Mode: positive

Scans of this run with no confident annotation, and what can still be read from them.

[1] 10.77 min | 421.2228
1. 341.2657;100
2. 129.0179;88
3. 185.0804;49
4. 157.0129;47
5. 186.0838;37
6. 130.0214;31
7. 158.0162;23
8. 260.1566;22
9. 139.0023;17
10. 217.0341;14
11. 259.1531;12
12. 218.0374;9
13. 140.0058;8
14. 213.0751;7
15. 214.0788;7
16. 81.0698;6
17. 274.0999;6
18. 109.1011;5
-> Low-mass fragments fit 157.0129 C6H5O5+, 129.0179 C5H5O4+, 81.0698 C6H9+.

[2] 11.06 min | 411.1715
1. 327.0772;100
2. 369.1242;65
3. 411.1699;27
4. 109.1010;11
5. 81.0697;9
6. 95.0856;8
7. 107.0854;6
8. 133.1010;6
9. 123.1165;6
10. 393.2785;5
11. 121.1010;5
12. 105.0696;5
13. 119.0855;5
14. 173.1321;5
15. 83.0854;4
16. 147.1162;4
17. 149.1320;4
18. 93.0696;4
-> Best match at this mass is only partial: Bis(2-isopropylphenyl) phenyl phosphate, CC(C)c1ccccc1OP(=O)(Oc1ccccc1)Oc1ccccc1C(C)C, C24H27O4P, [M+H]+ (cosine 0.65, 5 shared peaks). Low-mass fragments fit 123.1165 C9H15+, 109.1010 C8H13+, 107.0854 C8H11+, 95.0856 C7H11+, 81.0697 C6H9+.

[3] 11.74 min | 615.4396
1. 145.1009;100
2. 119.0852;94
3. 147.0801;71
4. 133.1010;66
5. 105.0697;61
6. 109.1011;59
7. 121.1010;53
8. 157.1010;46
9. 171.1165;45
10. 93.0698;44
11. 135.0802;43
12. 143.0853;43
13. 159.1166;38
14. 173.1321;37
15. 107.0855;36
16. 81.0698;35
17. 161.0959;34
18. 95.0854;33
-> Low-mass fragments fit 173.1321 C13H17+, 171.1165 C13H15+, 159.1166 C12H15+, 157.1010 C12H13+, 143.0853 C11H11+, 135.0802 C9H11O+, 119.0852 C9H11+, 109.1011 C8H13+, 107.0855 C8H11+, 105.0697 C8H9+, 95.0854 C7H11+, 93.0698 C7H9+, 81.0698 C6H9+.

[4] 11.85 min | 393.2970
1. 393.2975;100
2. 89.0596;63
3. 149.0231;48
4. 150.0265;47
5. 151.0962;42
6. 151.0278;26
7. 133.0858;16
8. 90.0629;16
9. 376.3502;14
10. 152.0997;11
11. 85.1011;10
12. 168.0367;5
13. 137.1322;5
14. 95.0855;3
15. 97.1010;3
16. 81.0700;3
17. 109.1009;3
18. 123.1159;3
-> Low-mass fragments fit 151.0962 C6H15O4+, 137.1322 C10H17+, 109.1009 C8H13+, 97.1010 C7H13+, 95.0855 C7H11+, 89.0596 C4H9O2+, 85.1011 C6H13+, 81.0700 C6H9+. Commonly read as 89.0596 (polyethylene glycol unit), though other structures fit.

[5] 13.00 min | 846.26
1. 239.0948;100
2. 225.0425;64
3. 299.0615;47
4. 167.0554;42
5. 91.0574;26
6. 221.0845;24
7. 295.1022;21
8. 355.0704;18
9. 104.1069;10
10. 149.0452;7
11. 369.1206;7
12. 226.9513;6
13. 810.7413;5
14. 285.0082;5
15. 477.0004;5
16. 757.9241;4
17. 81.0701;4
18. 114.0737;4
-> Reads as siloxane background ion.
